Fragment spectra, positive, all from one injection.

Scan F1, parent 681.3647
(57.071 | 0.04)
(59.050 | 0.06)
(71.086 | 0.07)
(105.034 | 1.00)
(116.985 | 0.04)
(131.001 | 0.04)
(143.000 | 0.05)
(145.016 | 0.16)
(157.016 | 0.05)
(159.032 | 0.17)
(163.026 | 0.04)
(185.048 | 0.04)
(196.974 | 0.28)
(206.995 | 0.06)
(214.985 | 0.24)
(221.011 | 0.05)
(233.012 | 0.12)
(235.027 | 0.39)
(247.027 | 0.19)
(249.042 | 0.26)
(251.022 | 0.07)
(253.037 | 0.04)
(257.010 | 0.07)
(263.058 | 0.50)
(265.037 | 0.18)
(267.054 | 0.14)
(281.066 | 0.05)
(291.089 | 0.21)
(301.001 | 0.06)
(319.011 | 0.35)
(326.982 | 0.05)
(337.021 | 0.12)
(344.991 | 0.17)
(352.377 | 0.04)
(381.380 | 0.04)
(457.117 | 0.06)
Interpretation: Low-mass fragments fit 71.086 C5H11+, 59.050 C3H7O+. RT = 9.0 min

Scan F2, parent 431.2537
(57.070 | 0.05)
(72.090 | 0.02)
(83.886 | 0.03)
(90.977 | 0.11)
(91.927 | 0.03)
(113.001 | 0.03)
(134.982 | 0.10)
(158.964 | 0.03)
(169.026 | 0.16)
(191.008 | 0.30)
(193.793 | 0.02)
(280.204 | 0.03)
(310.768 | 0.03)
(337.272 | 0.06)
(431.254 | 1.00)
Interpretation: C20H41NaO6P+; most likely C20H41O6P as [M+Na]+. No structure assigned. Another ion of the same compound would help confirm this. RT = 9.0 min.
Peaks:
  m/z 431.254 C20H41NaO6P+ precursor
  m/z 337.272 C19H38NaO3+ loss of CH3O3P
  m/z 191.008 C4H9NaO5P+
  m/z 134.982 CH5NaO4P+
  m/z 113.001 CH6O4P+
  m/z 57.070 C4H9+

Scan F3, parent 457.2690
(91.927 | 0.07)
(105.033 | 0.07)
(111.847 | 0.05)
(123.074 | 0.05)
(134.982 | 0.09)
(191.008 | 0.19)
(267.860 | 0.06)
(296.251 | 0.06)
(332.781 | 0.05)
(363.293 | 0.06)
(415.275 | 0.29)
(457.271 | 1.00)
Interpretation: Ion formula probably C22H43NaO6P+. Another ion of the same compound would help confirm this. RT = 9.0 min

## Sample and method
Organism: Mus musculus
Instrument: Q Exactive
Preparation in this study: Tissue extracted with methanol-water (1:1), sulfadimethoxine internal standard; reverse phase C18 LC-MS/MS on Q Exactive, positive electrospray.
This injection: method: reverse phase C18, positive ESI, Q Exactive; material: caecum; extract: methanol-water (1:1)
Data set: ABX 3D Mouse Plates 1-16
